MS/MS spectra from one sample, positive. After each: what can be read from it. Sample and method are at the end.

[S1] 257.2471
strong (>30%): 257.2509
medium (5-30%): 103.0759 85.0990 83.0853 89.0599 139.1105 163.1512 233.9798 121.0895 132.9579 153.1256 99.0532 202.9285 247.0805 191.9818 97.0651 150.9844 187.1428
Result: Low-mass fragments fit 103.0759 C5H11O2+, 89.0599 C4H9O2+, 83.0853 C6H11+. Formula: undetermined. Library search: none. It comes off at 10.6 min.

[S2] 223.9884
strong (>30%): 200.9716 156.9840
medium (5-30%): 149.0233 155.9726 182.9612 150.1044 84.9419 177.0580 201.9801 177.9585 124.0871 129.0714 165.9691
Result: Reads as inorganic or metal-containing ion. It comes off at 11.9 min.

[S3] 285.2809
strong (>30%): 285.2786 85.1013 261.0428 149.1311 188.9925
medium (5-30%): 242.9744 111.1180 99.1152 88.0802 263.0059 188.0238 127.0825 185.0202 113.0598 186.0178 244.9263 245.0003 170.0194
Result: Low-mass fragments fit 85.1013 C6H13+. Formula: undetermined. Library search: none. It comes off at 10.6 min.

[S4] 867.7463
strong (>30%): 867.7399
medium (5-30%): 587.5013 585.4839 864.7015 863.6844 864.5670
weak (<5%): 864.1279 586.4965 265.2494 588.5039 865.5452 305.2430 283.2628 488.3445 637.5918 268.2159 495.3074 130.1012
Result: Likely formula C56H98O6 ([M+H]+, ion C56H99O6+). It comes off at 10.0 min.

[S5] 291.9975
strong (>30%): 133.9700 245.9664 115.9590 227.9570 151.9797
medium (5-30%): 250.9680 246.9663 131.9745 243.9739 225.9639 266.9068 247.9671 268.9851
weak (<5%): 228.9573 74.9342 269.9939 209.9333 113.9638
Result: Reads as inorganic or metal-containing ion. It comes off at 10.3 min.

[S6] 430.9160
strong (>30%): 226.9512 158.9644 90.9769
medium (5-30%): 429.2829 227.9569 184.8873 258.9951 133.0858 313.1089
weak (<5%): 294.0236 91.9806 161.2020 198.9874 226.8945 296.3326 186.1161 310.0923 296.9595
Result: Reads as inorganic or metal-containing ion. It comes off at 10.0 min.

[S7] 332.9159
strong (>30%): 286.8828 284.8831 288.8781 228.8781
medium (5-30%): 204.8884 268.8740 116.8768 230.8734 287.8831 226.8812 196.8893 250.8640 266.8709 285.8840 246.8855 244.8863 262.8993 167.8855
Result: Reads as inorganic or metal-containing ion. It comes off at 10.1 min.

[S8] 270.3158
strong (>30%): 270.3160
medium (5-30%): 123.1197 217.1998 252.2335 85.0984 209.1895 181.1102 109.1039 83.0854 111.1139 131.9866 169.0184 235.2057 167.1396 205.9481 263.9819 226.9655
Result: Tentative composition C18H40N+. It comes off at 11.8 min.

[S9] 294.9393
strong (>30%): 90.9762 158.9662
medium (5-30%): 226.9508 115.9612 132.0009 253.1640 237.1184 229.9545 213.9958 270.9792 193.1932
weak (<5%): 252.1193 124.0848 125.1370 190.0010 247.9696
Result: Reads as inorganic or metal-containing ion. It comes off at 10.1 min.

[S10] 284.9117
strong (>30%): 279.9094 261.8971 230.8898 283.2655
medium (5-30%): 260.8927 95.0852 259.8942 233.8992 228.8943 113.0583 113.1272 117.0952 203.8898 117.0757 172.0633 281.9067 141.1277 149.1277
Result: Formula: undetermined. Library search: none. It comes off at 12.0 min.

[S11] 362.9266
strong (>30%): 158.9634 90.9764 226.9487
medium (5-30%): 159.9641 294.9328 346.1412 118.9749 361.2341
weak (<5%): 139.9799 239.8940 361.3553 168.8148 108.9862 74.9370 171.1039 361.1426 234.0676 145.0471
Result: Reads as salt cluster ion (C5H5O10Na6+). It comes off at 10.1 min.

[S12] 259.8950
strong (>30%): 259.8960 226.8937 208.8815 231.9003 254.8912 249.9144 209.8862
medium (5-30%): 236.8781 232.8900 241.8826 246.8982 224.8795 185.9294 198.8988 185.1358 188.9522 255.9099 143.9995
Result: Precursor loses CO to 231.9003. Formula: undetermined. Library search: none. It comes off at 10.1 min.

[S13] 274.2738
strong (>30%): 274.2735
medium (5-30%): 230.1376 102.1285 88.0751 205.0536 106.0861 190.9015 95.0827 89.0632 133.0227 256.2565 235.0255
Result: Tentative composition C16H36NO2+. It comes off at 9.9 min.

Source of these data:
MS platform: maXis
This injection: run type: blank
Data set: AMG 500 09202016
MassIVE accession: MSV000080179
